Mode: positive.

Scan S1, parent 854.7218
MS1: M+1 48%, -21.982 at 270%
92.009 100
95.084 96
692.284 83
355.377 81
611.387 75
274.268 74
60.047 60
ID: Tentative composition C54H96NO6+. This scan alone may not settle the call. Much of the strong signal is not assigned to this ion. Retention time: 23.8 min. Collision energy 30.

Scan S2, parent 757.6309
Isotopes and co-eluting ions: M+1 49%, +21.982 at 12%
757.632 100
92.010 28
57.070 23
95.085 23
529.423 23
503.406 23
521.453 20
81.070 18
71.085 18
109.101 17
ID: C46H86NaO6+; most likely C46H86O6 as [M+Na]+. No structure assigned. This scan alone may not settle the call. Retention time: 23.8 min. Collision energy 30.
Peak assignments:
  m/z 757.632 C46H86NaO6+ (precursor)
  m/z 529.423 C32H58NaO4+
  m/z 521.453 C31H62NaO4+
  m/z 109.101 C8H13+
  m/z 95.085 C7H11+
  m/z 81.070 C6H9+
  m/z 71.085 C5H11+
  m/z 57.070 C4H9+

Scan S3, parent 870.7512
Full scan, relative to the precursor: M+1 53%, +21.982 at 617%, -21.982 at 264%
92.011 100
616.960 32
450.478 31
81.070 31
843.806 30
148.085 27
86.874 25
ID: Tentative composition C55H100NO6+. Retention time: 23.8 min. Collision energy 30.
Peak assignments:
  m/z 81.070 C6H9+

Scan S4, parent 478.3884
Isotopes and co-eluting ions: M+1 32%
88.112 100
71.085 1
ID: Tentative composition C29H52NO4+. Retention time: 23.9 min. Collision energy 30.
Peak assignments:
  m/z 88.112 C5H14N+

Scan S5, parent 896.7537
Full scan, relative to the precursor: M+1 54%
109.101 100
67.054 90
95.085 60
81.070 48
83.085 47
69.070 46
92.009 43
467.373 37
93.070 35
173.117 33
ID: Low-mass fragments fit 173.117 C9H17O3+, 109.101 C8H13+, 95.085 C7H11+, 93.070 C7H9+, 83.085 C6H11+, 81.070 C6H9+, 69.070 C5H9+, 67.054 C5H7+. Retention time: 23.9 min. Collision energy 30.

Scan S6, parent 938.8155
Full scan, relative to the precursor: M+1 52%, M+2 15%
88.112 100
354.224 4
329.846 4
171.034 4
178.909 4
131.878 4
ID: Tentative composition C60H108NO6+. Retention time: 24.0 min. Collision energy 30.

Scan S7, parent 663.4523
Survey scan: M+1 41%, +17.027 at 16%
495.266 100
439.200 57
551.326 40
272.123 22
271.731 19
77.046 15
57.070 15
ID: Likely Tris(2,4-di-tert-butylphenyl)phosphate, CC(C)(C)c1ccc(OP(=O)(Oc2ccc(C(C)(C)C)cc2C(C)(C)C)Oc2ccc(C(C)(C)C)cc2C(C)(C)C)c(C(C)(C)C)c1 or a close isomer (C42H63O4P, [M+H]+). Retention time: 24.0 min. Collision energy 30.
Peak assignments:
  m/z 551.326 C34H48O4P+
  m/z 495.266 C30H40O4P+
  m/z 57.070 C4H9+
Structure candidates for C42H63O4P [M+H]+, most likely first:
  Tris(2,4-di-tert-butylphenyl)phosphate, CC(C)(C)c1ccc(OP(=O)(Oc2ccc(C(C)(C)C)cc2C(C)(C)C)Oc2ccc(C(C)(C)C)cc2C(C)(C)C)c(C(C)(C)C)c1, p=0.36
  tris(3,5-ditert-butylphenyl) phosphate, CC(C)(C)c1cc(OP(=O)(Oc2cc(C(C)(C)C)cc(C(C)(C)C)c2)Oc2cc(C(C)(C)C)cc(C(C)(C)C)c2)cc(C(C)(C)C)c1, p=0.04
  other, p=0.60

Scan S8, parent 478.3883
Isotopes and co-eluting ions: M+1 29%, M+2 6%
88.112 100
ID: Tentative composition C29H52NO4+. Likely class: Steroids and steroid derivatives. This scan alone may not settle the call. Retention time: 24.0 min. Collision energy 30.
Peak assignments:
  m/z 88.112 C5H14N+

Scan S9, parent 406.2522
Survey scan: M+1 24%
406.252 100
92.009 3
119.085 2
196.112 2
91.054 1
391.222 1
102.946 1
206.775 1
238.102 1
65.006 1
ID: Composition C30H32N+; not identified further. This scan alone may not settle the call. Retention time: 24.0 min. Collision energy 30.

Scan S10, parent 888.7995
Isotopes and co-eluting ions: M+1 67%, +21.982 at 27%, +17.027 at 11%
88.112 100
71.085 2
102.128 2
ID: Tentative composition C56H106NO6+. Likely class: Glycerolipids. Retention time: 24.0 min. Collision energy 30.

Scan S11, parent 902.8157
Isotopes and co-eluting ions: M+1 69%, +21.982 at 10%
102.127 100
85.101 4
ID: Composition C57H108NO6+; not identified further. Retention time: 24.0 min. Collision energy 30.
Peak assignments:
  m/z 85.101 C6H13+

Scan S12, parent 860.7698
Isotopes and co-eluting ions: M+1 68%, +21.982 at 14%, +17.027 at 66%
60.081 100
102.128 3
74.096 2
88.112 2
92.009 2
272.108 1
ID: Tentative composition C54H102NO6+. Retention time: 24.0 min. Collision energy 30.

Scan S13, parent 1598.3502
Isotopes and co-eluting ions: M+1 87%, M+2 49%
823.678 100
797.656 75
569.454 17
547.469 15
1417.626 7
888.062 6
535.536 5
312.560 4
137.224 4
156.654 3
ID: Tentative composition C102H181O12+. Another ion of the same compound would help confirm this. Much of the strong signal is not assigned to this ion. Retention time: 24.1 min. Collision energy 30.

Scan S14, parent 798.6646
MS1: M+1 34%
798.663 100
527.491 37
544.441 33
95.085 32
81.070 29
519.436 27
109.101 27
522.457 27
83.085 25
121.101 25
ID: Composition C49H90NaO6+; not identified further. What was isolated is the M+1 isotope of that ion. Retention time: 24.1 min. Collision energy 30.

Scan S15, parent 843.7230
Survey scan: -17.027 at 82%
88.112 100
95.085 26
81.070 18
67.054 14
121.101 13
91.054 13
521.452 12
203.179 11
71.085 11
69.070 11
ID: Composition C53H96NO6+; not identified further. Likely class: Glycerolipids. What was isolated is the M+1 isotope of that ion. Retention time: 24.1 min. Collision energy 30.

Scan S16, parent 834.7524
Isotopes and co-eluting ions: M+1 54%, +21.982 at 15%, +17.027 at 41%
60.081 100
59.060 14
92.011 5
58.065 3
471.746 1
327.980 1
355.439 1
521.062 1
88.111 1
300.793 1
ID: Tentative composition C52H100NO6+. Retention time: 24.1 min. Collision energy 30.

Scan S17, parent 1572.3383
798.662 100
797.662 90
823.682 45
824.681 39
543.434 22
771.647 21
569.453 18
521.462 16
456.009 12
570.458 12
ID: Tentative composition C98H180NaO12+. Another ion of the same compound would help confirm this. Much of the strong signal is not assigned to this ion. Retention time: 24.1 min. Collision energy 30.

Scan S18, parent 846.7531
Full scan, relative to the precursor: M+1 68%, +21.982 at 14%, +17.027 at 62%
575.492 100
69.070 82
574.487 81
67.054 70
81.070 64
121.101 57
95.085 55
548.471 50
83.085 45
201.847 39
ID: Tentative composition C53H100NO6+. Retention time: 24.1 min. Collision energy 30.
Peak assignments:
  m/z 121.101 C9H13+
  m/z 95.085 C7H11+
  m/z 83.085 C6H11+
  m/z 81.070 C6H9+
  m/z 69.070 C5H9+
  m/z 67.054 C5H7+

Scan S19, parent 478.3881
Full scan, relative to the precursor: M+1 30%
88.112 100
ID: Tentative composition C29H52NO4+. Likely class: Steroids and steroid derivatives. This scan alone may not settle the call. Retention time: 24.1 min. Collision energy 30.
Peak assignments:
  m/z 88.112 C5H14N+

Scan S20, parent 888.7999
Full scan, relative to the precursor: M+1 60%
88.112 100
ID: Tentative composition C56H106NO6+. This scan alone may not settle the call. Retention time: 24.1 min. Collision energy 30.

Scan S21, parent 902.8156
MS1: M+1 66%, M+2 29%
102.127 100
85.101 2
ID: Composition C57H108NO6+; not identified further. Likely class: Glycerolipids. Retention time: 24.1 min. Collision energy 30.

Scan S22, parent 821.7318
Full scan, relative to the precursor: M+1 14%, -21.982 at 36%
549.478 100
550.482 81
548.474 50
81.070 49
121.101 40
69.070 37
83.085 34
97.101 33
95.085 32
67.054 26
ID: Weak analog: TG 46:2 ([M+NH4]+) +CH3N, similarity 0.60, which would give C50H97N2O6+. Low-mass fragments fit 121.101 C9H13+, 97.101 C7H13+, 95.085 C7H11+, 83.085 C6H11+, 81.070 C6H9+, 69.070 C5H9+, 67.054 C5H7+. Retention time: 24.1 min. Collision energy 30.

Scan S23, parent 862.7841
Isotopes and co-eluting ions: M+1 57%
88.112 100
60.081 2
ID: Tentative composition C54H104NO6+. Retention time: 24.2 min. Collision energy 30.

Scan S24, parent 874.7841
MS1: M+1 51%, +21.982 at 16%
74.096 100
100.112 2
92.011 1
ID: Tentative composition C55H104NO6+. This scan alone may not settle the call. Retention time: 24.2 min. Collision energy 30.

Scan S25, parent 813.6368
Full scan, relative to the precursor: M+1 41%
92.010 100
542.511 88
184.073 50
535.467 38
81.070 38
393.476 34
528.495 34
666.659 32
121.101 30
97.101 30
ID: Low-mass fragments fit 121.101 C9H13+, 97.101 C7H13+, 81.070 C6H9+. Retention time: 24.2 min. Collision energy 30.

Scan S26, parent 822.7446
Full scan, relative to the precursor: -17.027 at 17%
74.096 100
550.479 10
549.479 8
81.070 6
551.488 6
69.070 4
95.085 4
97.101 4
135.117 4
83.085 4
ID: Low-mass fragments fit 81.070 C6H9+, 74.096 C4H12N+. Retention time: 24.2 min. Collision energy 30.

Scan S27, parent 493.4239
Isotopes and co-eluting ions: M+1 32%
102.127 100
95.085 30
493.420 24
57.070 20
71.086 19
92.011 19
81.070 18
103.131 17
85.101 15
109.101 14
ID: Composition C31H57O4+; not identified further. May be an in-source fragment. Retention time: 24.2 min. Collision energy 30.
Peak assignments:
  m/z 493.420 C31H57O4+ (precursor)
  m/z 109.101 C8H13+
  m/z 95.085 C7H11+
  m/z 85.101 C6H13+
  m/z 81.070 C6H9+
  m/z 71.086 C5H11+
  m/z 57.070 C4H9+

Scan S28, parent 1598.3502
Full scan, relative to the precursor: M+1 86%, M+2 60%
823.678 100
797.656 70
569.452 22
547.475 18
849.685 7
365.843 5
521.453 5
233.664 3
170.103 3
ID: Tentative composition C102H181O12+. Another ion of the same compound would help confirm this. Much of the strong signal is not assigned to this ion. Retention time: 24.2 min. Collision energy 30.

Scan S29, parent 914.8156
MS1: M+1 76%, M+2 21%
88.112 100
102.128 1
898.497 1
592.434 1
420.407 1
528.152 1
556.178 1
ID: Tentative composition C58H108NO6+. Retention time: 24.2 min. Collision energy 30.

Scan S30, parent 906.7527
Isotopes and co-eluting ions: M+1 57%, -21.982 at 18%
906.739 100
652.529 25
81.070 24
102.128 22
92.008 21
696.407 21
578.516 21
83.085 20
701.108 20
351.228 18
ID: Tentative composition C58H100NO6+. Retention time: 24.2 min. Collision energy 30.
Peak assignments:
  m/z 652.529 C42H70NO4+
  m/z 83.085 C6H11+
  m/z 81.070 C6H9+

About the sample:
Organism: Mus musculus
Acquired on: Thermo Q Exactive Orbitrap
Sample: material: differentiated adipocytes (cultured cells); dose: 100 uM; strain: 3T3-L1; genotype: Bckdha knockout; cobalamin: 500 nM; treatment: iso-FA 16:0[D7] tracer; time: 96 h
Title: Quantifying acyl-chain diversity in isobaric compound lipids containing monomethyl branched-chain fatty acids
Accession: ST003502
